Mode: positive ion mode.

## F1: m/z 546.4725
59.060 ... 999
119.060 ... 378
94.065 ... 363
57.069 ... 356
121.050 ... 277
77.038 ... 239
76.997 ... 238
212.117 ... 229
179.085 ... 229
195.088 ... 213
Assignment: Low-mass fragments fit 59.060 C2H7N2+. Retention 20.4 min.

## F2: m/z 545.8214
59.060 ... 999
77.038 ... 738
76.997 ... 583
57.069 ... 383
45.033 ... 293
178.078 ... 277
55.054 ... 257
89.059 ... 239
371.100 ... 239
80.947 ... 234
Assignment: Low-mass fragments fit 77.038 C6H5+, 59.060 C2H7N2+. Retention 20.3 min.

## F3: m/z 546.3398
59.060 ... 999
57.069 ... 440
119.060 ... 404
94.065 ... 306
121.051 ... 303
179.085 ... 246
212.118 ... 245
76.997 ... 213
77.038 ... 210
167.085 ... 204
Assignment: Low-mass fragments fit 94.065 C6H8N+, 77.038 C6H5+, 59.060 C2H7N2+. Retention 20.2 min.

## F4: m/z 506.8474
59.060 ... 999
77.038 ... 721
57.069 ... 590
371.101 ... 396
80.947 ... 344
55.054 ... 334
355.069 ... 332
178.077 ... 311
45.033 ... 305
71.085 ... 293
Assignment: Low-mass fragments fit 71.085 C5H11+, 59.060 C2H7N2+. Retention 19.8 min.

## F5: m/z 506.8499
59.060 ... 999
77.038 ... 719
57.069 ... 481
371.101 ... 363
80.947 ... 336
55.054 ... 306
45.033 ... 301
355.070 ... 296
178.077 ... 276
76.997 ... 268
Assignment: Low-mass fragments fit 77.038 C6H5+, 59.060 C2H7N2+. Retention 19.8 min.

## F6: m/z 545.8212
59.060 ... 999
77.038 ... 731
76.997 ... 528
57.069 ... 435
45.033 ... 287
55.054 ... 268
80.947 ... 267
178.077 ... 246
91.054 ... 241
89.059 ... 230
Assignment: Low-mass fragments fit 91.054 C7H7+, 77.038 C6H5+, 59.060 C2H7N2+. Possible markers: 91.054 (benzyl or tropylium). Retention 20.3 min.

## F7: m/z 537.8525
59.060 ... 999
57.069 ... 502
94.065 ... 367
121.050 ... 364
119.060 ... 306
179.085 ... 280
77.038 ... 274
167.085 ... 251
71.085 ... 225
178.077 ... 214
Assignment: Low-mass fragments fit 94.065 C6H8N+, 71.085 C5H11+. Retention 19.8 min.

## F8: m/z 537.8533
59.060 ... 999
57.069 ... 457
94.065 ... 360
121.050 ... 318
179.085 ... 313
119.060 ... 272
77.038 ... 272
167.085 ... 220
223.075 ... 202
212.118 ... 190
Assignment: Low-mass fragments fit 94.065 C6H8N+, 59.060 C2H7N2+. Retention 19.8 min.

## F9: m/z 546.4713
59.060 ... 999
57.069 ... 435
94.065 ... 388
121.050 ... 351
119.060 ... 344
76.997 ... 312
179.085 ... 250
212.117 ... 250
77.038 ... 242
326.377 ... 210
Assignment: Low-mass fragments fit 94.065 C6H8N+, 59.060 C2H7N2+. Retention 20.4 min.

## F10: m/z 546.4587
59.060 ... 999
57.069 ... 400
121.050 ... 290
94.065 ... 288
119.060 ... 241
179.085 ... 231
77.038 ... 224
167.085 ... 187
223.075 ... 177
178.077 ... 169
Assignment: Low-mass fragments fit 94.065 C6H8N+, 59.060 C2H7N2+. Retention 19.7 min.

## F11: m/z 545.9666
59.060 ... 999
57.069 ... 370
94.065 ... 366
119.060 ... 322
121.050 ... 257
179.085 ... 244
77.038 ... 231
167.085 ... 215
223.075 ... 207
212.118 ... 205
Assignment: Low-mass fragments fit 94.065 C6H8N+, 59.060 C2H7N2+. Retention 20.1 min.

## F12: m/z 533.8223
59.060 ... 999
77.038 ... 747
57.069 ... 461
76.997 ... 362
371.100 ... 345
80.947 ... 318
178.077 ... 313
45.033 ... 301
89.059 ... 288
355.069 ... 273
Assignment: Low-mass fragments fit 59.060 C2H7N2+. Retention 20.0 min.

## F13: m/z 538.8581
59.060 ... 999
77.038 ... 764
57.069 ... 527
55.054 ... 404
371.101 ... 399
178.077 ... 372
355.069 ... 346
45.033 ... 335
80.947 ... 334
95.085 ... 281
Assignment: Low-mass fragments fit 59.060 C2H7N2+. Retention 19.7 min.

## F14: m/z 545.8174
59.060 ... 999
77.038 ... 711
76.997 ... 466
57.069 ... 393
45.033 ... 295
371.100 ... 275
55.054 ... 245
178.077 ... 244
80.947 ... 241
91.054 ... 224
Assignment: Low-mass fragments fit 91.054 C7H7+, 77.038 C6H5+, 59.060 C2H7N2+. Possible markers: 91.054 (benzyl or tropylium). Retention 20.1 min.

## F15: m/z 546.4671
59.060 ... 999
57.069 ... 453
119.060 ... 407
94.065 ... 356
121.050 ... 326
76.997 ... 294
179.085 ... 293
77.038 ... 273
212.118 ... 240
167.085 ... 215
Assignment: Low-mass fragments fit 94.065 C6H8N+, 59.060 C2H7N2+. Retention 20.4 min.

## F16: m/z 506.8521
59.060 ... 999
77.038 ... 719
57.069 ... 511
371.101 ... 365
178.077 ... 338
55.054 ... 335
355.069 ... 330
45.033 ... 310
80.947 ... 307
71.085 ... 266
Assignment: Low-mass fragments fit 77.038 C6H5+, 71.085 C5H11+, 59.060 C2H7N2+. Retention 19.8 min.

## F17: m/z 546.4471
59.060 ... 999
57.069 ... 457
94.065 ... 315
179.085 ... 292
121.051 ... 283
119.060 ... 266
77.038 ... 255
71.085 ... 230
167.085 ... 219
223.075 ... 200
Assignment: Low-mass fragments fit 94.065 C6H8N+, 71.085 C5H11+, 59.060 C2H7N2+. Retention 19.7 min.

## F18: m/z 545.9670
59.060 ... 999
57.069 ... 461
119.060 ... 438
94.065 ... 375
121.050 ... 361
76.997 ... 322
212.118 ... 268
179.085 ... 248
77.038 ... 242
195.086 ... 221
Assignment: Low-mass fragments fit 94.065 C6H8N+. Retention 20.4 min.

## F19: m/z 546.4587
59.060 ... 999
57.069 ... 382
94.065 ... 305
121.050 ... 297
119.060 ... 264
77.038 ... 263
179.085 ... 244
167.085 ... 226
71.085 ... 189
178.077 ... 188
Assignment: Low-mass fragments fit 94.065 C6H8N+, 71.085 C5H11+, 59.060 C2H7N2+. Retention 19.6 min.

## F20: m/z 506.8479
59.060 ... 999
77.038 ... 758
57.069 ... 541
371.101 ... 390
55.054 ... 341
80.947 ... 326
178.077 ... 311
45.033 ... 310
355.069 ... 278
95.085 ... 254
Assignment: Low-mass fragments fit 95.085 C7H11+, 77.038 C6H5+, 59.060 C2H7N2+. Retention 19.8 min.

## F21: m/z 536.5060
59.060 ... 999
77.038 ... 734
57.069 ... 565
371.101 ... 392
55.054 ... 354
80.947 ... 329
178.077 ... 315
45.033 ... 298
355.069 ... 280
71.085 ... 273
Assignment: Low-mass fragments fit 71.085 C5H11+, 59.060 C2H7N2+. Retention 19.7 min.

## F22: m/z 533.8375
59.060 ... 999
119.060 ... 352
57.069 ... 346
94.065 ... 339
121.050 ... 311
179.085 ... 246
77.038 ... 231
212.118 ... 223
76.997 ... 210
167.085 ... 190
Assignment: Low-mass fragments fit 94.065 C6H8N+, 59.060 C2H7N2+. Retention 20.2 min.

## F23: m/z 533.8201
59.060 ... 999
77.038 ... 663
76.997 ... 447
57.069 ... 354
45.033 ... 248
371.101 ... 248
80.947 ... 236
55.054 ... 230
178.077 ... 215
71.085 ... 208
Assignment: Low-mass fragments fit 77.038 C6H5+, 71.085 C5H11+, 59.060 C2H7N2+. Retention 20.2 min.

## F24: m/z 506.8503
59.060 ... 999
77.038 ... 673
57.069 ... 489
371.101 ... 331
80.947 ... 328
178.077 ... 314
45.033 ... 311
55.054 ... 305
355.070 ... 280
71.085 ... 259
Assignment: Low-mass fragments fit 77.038 C6H5+, 71.085 C5H11+, 59.060 C2H7N2+. Retention 19.8 min.

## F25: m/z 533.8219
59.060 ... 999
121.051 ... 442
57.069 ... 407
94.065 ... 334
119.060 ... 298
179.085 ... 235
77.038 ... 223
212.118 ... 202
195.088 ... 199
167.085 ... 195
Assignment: Low-mass fragments fit 94.065 C6H8N+, 77.038 C6H5+, 59.060 C2H7N2+. Retention 20.1 min.

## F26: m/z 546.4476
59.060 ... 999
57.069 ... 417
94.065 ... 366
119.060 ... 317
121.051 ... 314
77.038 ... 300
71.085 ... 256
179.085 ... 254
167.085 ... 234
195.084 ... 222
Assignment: Low-mass fragments fit 119.060 C7H7N2+, 94.065 C6H8N+, 71.085 C5H11+, 59.060 C2H7N2+. Retention 19.7 min.

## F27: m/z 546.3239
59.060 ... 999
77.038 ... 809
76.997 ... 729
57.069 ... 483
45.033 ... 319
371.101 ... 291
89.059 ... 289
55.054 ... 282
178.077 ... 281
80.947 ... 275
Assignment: Low-mass fragments fit 89.059 C4H9O2+, 77.038 C6H5+, 59.060 C2H7N2+. Possible markers: 89.059 (polyethylene glycol unit). Retention 20.4 min.

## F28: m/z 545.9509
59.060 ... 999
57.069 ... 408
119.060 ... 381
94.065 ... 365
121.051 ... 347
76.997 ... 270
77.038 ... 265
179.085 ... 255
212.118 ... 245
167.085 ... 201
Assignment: Low-mass fragments fit 94.065 C6H8N+, 59.060 C2H7N2+. Retention 20.3 min.

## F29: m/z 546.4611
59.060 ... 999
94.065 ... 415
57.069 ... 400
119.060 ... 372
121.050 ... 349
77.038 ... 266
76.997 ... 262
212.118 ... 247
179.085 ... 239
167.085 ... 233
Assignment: Low-mass fragments fit 94.065 C6H8N+, 59.060 C2H7N2+. Retention 20.3 min.

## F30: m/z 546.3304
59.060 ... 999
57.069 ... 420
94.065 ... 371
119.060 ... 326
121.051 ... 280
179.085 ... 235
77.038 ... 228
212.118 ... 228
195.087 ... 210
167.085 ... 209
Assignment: Low-mass fragments fit 94.065 C6H8N+, 59.060 C2H7N2+. Retention 20.0 min.

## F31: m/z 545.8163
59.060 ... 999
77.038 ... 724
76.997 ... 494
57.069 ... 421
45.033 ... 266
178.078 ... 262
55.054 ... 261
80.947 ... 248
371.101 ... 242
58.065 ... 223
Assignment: Low-mass fragments fit 77.038 C6H5+, 59.060 C2H7N2+, 58.065 C3H8N+. Retention 20.2 min.

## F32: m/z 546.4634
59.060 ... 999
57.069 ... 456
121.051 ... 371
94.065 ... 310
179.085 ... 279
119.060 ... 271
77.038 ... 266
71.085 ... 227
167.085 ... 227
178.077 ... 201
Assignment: Low-mass fragments fit 119.060 C7H7N2+, 94.065 C6H8N+, 71.085 C5H11+, 59.060 C2H7N2+. Retention 19.7 min.

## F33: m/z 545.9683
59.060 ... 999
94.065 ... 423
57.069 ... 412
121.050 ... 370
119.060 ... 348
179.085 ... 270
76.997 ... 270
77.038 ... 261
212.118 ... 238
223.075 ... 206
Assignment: Low-mass fragments fit 94.065 C6H8N+, 59.060 C2H7N2+. Retention 20.3 min.

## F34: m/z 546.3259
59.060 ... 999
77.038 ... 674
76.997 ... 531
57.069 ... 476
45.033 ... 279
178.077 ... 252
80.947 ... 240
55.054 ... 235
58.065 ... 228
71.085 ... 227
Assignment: Low-mass fragments fit 71.085 C5H11+, 59.060 C2H7N2+, 58.065 C3H8N+. Retention 20.2 min.

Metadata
Source given for the study: Water
Material: drinking water passive sampler extract
Method: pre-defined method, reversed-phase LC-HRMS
Keywords: Network
